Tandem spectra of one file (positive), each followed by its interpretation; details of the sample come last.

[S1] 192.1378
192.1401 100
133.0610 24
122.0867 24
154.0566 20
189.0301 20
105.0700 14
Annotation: Best ion formula, uncertain: C12H18NO+. It comes off at 223 s.

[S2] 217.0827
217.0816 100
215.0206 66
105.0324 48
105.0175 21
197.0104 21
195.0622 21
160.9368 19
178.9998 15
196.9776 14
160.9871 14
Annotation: Ion formula C11H14NaO3+; adduct and structure open. Another ion of the same compound would help confirm this. It comes off at 290 s.

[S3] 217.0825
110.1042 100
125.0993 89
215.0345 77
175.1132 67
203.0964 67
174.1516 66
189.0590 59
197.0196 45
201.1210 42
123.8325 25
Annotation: Best ion formula, uncertain: C11H14NaO3+. Another ion of the same compound would help confirm this. Much of the strong signal is not assigned to this ion. It comes off at 267 s.

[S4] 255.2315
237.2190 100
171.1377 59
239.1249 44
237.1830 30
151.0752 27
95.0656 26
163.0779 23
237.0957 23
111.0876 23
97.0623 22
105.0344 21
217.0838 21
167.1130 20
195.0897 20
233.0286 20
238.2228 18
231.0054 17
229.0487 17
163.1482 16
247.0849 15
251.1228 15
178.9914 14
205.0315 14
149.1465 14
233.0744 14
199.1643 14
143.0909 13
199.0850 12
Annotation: A weak lead: FA 16:1, C16H30O2, [M+H]+. Much of the strong signal is not assigned to this ion. It comes off at 271 s.

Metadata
MS platform: maXis
This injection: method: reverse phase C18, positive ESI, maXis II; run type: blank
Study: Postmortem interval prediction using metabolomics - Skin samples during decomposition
